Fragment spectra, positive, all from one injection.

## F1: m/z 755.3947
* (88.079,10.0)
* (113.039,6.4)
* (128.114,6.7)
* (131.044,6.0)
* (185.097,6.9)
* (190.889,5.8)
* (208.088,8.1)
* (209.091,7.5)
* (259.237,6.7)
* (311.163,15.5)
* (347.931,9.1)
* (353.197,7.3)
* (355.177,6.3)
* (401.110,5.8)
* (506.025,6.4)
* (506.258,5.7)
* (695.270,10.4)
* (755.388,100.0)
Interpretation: Best ion formula, uncertain: C44H55N2O9+. Another ion of the same compound would help confirm this. Estimated probability 0.57. Elutes at 8.1 min.
Peak assignments: 113.039 C9H5+; 131.044 C4H7N2O3+; 185.097 C13H13O+; 209.091 C10H13N2O3+; 259.237 C14H31N2O2+; 506.258 C30H36NO6+; 755.388 C44H55N2O9+ (precursor)

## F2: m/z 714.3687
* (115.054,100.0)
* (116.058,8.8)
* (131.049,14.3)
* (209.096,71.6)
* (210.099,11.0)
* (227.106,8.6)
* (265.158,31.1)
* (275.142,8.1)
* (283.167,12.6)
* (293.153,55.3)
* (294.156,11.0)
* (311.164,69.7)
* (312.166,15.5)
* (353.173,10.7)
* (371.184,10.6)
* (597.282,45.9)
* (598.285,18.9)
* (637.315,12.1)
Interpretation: Likely formula C42H48O9 ([M+NH4]+, ion C42H52NO9+). Estimated probability 0.81. Elutes at 8.1 min.
Peak assignments: 115.054 C9H7+; 131.049 C9H7O+; 209.096 C15H13O+; 227.106 C15H15O2+; 265.158 C19H21O+; 275.142 C20H19O+; 283.167 C19H23O2+; 293.153 C20H21O2+; 311.164 C20H23O3+; 353.173 C22H25O4+; 371.184 C22H27O5+; 597.282 C37H41O7+; 637.315 C40H45O7+ (C2H7NO2 lost)

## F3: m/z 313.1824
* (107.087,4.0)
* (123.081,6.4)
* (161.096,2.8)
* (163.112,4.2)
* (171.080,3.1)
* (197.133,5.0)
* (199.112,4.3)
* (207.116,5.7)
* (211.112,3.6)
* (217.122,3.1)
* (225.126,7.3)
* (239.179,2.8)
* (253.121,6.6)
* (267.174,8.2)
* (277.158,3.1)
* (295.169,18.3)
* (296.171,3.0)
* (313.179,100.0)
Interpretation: Best ion formula, uncertain: C20H25O3+. Estimated probability 0.74. Elutes at 8.1 min.
Peak assignments: 107.087 C8H11+; 123.081 C8H11O+; 161.096 C11H13O+; 163.112 C11H15O+; 171.080 C12H11O+; 197.133 C15H17+; 199.112 C14H15O+; 207.116 C16H15+; 211.112 C15H15O+; 217.122 C14H17O2+ (C6H8O lost); 225.126 C16H17O+ (C4H8O2 lost); 239.179 C18H23+ (C2H2O3 lost); 253.121 C17H17O2+ (C3H8O lost); 267.174 C19H23O+ (CH2O2 lost); 277.158 C20H21O+ (2 H2O lost); 313.179 C20H25O3+ (precursor)

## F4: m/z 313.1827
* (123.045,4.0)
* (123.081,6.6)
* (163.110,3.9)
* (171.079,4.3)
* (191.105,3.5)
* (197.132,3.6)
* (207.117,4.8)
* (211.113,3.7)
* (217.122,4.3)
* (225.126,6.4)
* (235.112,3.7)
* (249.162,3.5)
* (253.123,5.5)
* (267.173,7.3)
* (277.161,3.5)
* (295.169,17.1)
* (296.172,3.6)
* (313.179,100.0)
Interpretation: Best ion formula, uncertain: C20H25O3+. Estimated probability 0.74. Elutes at 8.1 min.
Peak assignments: 123.045 C7H7O2+; 123.081 C8H11O+; 163.110 C11H15O+; 171.079 C12H11O+; 191.105 C12H15O2+; 197.132 C15H17+; 207.117 C16H15+; 211.113 C15H15O+; 217.122 C14H17O2+ (C6H8O lost); 225.126 C16H17O+ (C4H8O2 lost); 235.112 C17H15O+ (C3H10O2 lost); 249.162 C19H21+ (CH2O2 + H2O lost); 253.123 C17H17O2+ (C3H8O lost); 267.173 C19H23O+ (CH2O2 lost); 277.161 C20H21O+ (2 H2O lost); 313.179 C20H25O3+ (precursor)

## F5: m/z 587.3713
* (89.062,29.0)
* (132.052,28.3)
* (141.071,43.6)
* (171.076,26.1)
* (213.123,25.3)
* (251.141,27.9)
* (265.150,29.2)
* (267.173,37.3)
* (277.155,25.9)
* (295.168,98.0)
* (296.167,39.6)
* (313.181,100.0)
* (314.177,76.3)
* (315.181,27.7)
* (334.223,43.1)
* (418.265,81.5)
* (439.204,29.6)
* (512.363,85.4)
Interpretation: Best ion formula, uncertain: C33H51N2O7+. Another ion of the same compound would help confirm this. Estimated probability 0.85. Elutes at 8.1 min.
Peak assignments: 141.071 C11H9+; 171.076 C7H11N2O3+; 213.123 C10H17N2O3+; 296.167 C12H26NO7+; 313.181 C20H25O3+; 334.223 C16H32NO6+

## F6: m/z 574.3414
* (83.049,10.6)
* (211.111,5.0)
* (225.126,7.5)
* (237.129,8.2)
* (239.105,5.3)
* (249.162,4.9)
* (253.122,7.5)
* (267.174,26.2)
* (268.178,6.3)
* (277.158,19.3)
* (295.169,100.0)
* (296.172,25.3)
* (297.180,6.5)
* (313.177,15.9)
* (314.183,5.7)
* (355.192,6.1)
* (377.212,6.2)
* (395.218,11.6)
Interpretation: Tentative formulas, best first: C32H48NO8+ 0.08. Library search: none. Elutes at 8.1 min.

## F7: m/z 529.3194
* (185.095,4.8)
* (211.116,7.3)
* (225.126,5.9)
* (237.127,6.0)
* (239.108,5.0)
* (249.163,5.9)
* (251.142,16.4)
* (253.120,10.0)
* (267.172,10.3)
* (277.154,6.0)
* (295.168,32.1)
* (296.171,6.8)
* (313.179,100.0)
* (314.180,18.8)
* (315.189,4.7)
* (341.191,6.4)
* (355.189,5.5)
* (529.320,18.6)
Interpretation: Best ion formula, uncertain: C31H45O7+. Another ion of the same compound would help confirm this. Estimated probability 0.64. Elutes at 8.2 min.
Peak assignments: 185.095 C13H13O+; 211.116 C8H19O6+; 225.126 C16H17O+; 237.127 C17H17O+; 239.108 C16H15O2+; 249.163 C19H21+; 251.142 C18H19O+; 253.120 C17H17O2+; 267.172 C19H23O+; 313.179 C20H25O3+; 341.191 C18H29O6+; 355.189 C22H27O4+; 529.320 C31H45O7+ (precursor)

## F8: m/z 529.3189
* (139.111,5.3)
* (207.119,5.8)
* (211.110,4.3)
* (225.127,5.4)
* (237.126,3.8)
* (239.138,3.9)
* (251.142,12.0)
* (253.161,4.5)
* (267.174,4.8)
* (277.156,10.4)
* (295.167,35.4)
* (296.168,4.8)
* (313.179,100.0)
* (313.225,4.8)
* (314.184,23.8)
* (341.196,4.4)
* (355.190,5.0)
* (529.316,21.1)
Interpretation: Best ion formula, uncertain: C31H45O7+. Another ion of the same compound would help confirm this. Estimated probability 0.74. Elutes at 8.2 min.
Peak assignments: 139.111 C9H15O+; 211.110 C15H15O+; 225.127 C16H17O+; 251.142 C18H19O+; 253.161 C18H21O+; 267.174 C19H23O+; 277.156 C20H21O+; 313.179 C20H25O3+; 341.196 C18H29O6+; 355.190 C22H27O4+; 529.316 C31H45O7+ (precursor)

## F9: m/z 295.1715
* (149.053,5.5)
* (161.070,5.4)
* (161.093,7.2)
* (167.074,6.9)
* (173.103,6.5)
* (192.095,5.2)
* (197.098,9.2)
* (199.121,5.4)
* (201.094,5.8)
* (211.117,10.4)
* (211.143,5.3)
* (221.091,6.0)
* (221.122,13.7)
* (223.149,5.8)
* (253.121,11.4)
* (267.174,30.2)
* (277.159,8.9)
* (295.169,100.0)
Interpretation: Best ion formula, uncertain: C20H23O2+. A better scan would help confirm this. Elutes at 8.2 min.

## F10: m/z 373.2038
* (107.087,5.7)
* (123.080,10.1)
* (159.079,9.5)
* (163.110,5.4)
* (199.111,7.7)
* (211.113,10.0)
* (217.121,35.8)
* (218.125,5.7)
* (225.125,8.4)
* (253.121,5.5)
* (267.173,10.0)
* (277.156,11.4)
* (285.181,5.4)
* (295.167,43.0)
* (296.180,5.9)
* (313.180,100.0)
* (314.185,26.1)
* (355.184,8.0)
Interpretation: Likely formula C22H28O5 ([M+H]+, ion C22H29O5+). Estimated probability 0.81. Elutes at 8.2 min.
Peak assignments: 107.087 C8H11+; 123.080 C8H11O+; 159.079 C11H11O+; 163.110 C11H15O+; 199.111 C14H15O+; 211.113 C15H15O+; 217.121 C14H17O2+; 225.125 C16H17O+; 253.121 C17H17O2+; 267.173 C19H23O+; 277.156 C20H21O+ (C2H8O4 lost); 313.180 C20H25O3+ (C2H4O2 lost)

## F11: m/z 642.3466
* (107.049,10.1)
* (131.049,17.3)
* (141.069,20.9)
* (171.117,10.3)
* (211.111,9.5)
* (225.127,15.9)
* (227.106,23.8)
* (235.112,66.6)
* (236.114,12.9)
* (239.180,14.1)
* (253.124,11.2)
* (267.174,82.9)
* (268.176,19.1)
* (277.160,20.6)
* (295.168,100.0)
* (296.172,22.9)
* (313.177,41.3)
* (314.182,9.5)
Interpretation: Likely formula C39H44O7 ([M+NH4]+, ion C39H48NO7+). Estimated probability 0.77. Elutes at 8.3 min.
Peak assignments: 107.049 C7H7O+; 131.049 C9H7O+; 141.069 C11H9+; 171.117 C13H15+; 211.111 C15H15O+; 225.127 C16H17O+; 227.106 C15H15O2+; 235.112 C17H15O+; 239.180 C18H23+; 253.124 C17H17O2+; 267.174 C19H23O+; 277.160 C20H21O+; 313.177 C20H25O3+

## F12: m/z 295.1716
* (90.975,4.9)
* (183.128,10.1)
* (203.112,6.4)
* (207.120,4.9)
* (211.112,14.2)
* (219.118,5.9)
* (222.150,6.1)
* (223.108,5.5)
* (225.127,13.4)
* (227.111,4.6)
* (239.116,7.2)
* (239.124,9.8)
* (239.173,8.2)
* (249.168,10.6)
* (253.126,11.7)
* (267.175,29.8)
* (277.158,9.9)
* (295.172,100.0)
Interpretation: Best ion formula, uncertain: C20H23O2+. Elutes at 8.3 min.

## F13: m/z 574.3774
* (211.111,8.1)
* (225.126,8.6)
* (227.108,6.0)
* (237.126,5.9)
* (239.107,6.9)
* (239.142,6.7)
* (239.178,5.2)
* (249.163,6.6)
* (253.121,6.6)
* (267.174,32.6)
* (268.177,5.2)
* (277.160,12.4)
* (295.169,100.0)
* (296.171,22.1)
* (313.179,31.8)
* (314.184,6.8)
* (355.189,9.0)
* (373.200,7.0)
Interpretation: Best ion formula, uncertain: C33H52NO7+. A better scan would help confirm this. Estimated probability 0.55. Elutes at 8.4 min.
Peak assignments: 211.111 C15H15O+; 225.126 C16H17O+; 227.108 C15H15O2+; 237.126 C17H17O+; 239.107 C16H15O2+; 239.142 C17H19O+; 239.178 C18H23+; 249.163 C19H21+; 253.121 C17H17O2+; 267.174 C19H23O+; 277.160 C20H21O+; 313.179 C20H25O3+; 355.189 C22H27O4+; 373.200 C22H29O5+

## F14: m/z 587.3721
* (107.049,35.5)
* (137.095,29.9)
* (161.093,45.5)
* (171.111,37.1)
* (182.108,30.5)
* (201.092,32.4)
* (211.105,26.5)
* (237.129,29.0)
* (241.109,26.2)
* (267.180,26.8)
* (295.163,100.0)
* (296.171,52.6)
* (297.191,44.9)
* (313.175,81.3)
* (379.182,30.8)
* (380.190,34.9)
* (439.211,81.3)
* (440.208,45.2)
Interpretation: Best ion formula, uncertain: C33H51N2O7+. Another ion of the same compound would help confirm this. Estimated probability 0.72. Elutes at 8.4 min.
Peak assignments: 107.049 C7H7O+; 137.095 C9H13O+; 161.093 C6H13N2O3+; 171.111 C8H15N2O2+; 201.092 C13H13O2+; 211.105 C10H15N2O3+; 237.129 C17H17O+; 267.180 C12H27O6+; 296.171 C12H26NO7+; 297.191 C13H29O7+; 313.175 C15H25N2O5+; 379.182 C19H27N2O6+

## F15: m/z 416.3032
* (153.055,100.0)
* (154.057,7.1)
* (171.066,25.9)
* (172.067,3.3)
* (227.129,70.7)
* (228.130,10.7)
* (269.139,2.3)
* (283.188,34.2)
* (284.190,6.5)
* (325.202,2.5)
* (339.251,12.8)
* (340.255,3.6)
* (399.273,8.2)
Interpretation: Likely formula C22H38O6 ([M+NH4]+, ion C22H42NO6+). Estimated probability 0.81. Elutes at 8.4 min.
Peak assignments: 153.055 C8H9O3+; 171.066 C8H11O4+; 227.129 C12H19O4+; 283.188 C16H27O4+; 339.251 C20H35O4+ (C2H7NO2 lost); 399.273 C22H39O6+ (NH3 lost)

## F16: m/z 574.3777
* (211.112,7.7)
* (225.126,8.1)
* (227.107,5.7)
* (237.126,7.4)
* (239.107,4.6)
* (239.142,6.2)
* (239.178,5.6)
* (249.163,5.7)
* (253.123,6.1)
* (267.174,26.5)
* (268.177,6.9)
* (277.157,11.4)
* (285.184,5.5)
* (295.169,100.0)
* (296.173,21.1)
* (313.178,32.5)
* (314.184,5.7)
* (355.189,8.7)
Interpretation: Likely formula C33H48O7 ([M+NH4]+, ion C33H52NO7+). A better scan would help confirm this. Estimated probability 0.72. Elutes at 8.4 min.
Peak assignments: 211.112 C15H15O+; 225.126 C16H17O+; 227.107 C15H15O2+; 237.126 C17H17O+; 239.107 C16H15O2+; 239.142 C17H19O+; 239.178 C18H23+; 249.163 C19H21+; 253.123 C17H17O2+; 267.174 C19H23O+; 277.157 C20H21O+; 285.184 C19H25O2+; 313.178 C20H25O3+; 355.189 C22H27O4+

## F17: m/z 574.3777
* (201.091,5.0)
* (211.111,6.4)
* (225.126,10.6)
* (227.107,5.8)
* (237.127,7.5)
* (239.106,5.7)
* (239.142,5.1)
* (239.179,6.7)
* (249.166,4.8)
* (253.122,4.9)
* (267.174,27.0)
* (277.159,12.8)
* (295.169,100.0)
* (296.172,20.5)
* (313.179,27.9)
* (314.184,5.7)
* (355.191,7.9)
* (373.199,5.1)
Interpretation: Likely formula C33H48O7 ([M+NH4]+, ion C33H52NO7+). A better scan would help confirm this. Estimated probability 0.81. Elutes at 8.4 min.
Peak assignments: 201.091 C13H13O2+; 211.111 C15H15O+; 225.126 C16H17O+; 227.107 C15H15O2+; 237.127 C17H17O+; 239.106 C16H15O2+; 239.142 C17H19O+; 239.179 C18H23+; 249.166 C19H21+; 253.122 C17H17O2+; 267.174 C19H23O+; 277.159 C20H21O+; 313.179 C20H25O3+; 355.191 C22H27O4+; 373.199 C22H29O5+

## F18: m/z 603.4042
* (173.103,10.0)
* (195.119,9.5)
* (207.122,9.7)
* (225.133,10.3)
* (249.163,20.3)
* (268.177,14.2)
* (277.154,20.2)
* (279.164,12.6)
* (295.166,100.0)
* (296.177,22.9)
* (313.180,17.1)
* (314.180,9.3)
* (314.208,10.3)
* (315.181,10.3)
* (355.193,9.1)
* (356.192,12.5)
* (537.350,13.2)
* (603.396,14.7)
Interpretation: Best ion formula, uncertain: C34H55N2O7+. Another ion of the same compound would help confirm this. Estimated probability 0.82. Elutes at 8.5 min.
Peak assignments: 195.119 C15H15+; 207.122 C9H19O5+; 225.133 C9H21O6+; 249.163 C19H21+; 277.154 C15H21N2O3+; 313.180 C20H25O3+; 355.193 C22H27O4+; 603.396 C34H55N2O7+ (precursor)

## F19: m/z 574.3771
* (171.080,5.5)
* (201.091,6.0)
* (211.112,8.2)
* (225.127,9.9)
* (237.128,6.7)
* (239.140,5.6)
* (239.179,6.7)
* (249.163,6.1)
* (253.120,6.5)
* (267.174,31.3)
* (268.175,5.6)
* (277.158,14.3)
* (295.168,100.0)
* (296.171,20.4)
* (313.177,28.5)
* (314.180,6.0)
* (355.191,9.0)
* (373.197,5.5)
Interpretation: Best ion formula, uncertain: C33H52NO7+. A better scan would help confirm this. Estimated probability 0.73. Elutes at 8.5 min.
Peak assignments: 171.080 C12H11O+; 201.091 C13H13O2+; 211.112 C15H15O+; 225.127 C16H17O+; 237.128 C17H17O+; 239.140 C17H19O+; 239.179 C18H23+; 249.163 C19H21+; 253.120 C17H17O2+; 267.174 C19H23O+; 277.158 C20H21O+; 313.177 C20H25O3+; 355.191 C22H27O4+; 373.197 C22H29O5+

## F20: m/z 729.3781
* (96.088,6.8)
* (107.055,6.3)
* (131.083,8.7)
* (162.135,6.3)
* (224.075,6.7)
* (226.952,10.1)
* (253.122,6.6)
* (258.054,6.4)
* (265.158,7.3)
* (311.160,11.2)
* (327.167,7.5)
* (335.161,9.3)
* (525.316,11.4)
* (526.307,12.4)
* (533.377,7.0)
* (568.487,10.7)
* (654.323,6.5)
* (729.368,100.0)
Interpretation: Best ion formula, uncertain: C42H53N2O9+. Another ion of the same compound would help confirm this. Estimated probability 0.71. Elutes at 8.5 min.
Peak assignments: 131.083 C5H11N2O2+; 224.075 C7H14NO7+; 253.122 C17H17O2+; 265.158 C19H21O+; 729.368 C42H53N2O9+ (precursor)

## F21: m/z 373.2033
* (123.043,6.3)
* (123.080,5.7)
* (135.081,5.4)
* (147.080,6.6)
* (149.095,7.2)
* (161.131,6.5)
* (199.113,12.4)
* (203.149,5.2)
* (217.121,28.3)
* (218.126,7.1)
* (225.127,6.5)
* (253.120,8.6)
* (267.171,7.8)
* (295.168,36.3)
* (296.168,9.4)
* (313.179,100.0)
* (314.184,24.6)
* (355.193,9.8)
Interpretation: Likely formula C22H28O5 ([M+H]+, ion C22H29O5+). Estimated probability 0.70. Elutes at 8.6 min.
Peak assignments: 123.043 C7H7O2+; 123.080 C8H11O+; 135.081 C9H11O+; 147.080 C10H11O+; 149.095 C10H13O+; 161.131 C12H17+; 199.113 C14H15O+; 217.121 C14H17O2+; 225.127 C16H17O+; 253.120 C17H17O2+; 267.171 C19H23O+; 313.179 C20H25O3+ (C2H4O2 lost); 355.193 C22H27O4+ (H2O lost)

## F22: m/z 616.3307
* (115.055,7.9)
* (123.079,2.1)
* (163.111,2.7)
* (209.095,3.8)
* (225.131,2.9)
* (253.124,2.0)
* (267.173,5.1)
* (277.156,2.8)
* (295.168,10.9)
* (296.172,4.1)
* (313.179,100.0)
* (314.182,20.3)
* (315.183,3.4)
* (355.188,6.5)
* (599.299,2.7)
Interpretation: Tentative formulas, best first: C30H50NO12+ 0.31. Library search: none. Elutes at 8.6 min.

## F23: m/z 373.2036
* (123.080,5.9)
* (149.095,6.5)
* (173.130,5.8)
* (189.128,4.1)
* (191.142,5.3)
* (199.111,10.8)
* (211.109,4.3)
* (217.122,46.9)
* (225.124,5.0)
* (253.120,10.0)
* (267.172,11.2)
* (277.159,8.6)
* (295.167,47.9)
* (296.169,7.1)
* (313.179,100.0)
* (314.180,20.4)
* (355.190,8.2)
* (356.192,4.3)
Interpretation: Likely formula C22H28O5 ([M+H]+, ion C22H29O5+). Estimated probability 0.71. Elutes at 8.6 min.
Peak assignments: 123.080 C8H11O+; 149.095 C10H13O+; 189.128 C13H17O+; 191.142 C13H19O+; 199.111 C14H15O+; 211.109 C15H15O+; 217.122 C14H17O2+; 253.120 C17H17O2+; 267.172 C19H23O+; 277.159 C20H21O+ (C2H8O4 lost); 313.179 C20H25O3+ (C2H4O2 lost); 355.190 C22H27O4+ (H2O lost)

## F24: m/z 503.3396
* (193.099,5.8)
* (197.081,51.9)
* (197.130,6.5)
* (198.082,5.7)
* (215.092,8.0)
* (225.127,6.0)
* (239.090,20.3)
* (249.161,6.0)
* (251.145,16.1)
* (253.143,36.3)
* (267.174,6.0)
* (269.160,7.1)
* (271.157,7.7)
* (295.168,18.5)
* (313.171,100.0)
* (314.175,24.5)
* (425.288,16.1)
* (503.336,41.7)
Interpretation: Best ion formula, uncertain: C30H47O6+. A better scan would help confirm this. Elutes at 8.6 min.

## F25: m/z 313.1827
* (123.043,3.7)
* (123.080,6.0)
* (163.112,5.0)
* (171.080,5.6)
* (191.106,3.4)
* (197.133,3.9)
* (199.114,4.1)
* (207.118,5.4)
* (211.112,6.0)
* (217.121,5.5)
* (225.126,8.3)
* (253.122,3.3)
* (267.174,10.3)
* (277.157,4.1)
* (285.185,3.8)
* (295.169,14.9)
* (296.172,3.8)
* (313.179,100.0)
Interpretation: Best ion formula, uncertain: C20H25O3+. Estimated probability 0.78. Elutes at 8.6 min.
Peak assignments: 123.043 C7H7O2+; 123.080 C8H11O+; 163.112 C11H15O+; 171.080 C12H11O+; 191.106 C12H15O2+; 197.133 C15H17+; 207.118 C16H15+; 211.112 C15H15O+; 217.121 C14H17O2+ (C6H8O lost); 225.126 C16H17O+ (C4H8O2 lost); 253.122 C17H17O2+ (C3H8O lost); 267.174 C19H23O+ (CH2O2 lost); 277.157 C20H21O+ (2 H2O lost); 285.185 C19H25O2+ (CO lost); 313.179 C20H25O3+ (precursor)

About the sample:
Sample origin: Euphorbia abdelkuri
Acquired on: Maxis II q-TOF
Preparation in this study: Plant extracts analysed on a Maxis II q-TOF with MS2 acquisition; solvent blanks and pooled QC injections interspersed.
Study: Various plant parts
Tags: Euphorbia, LC-MS
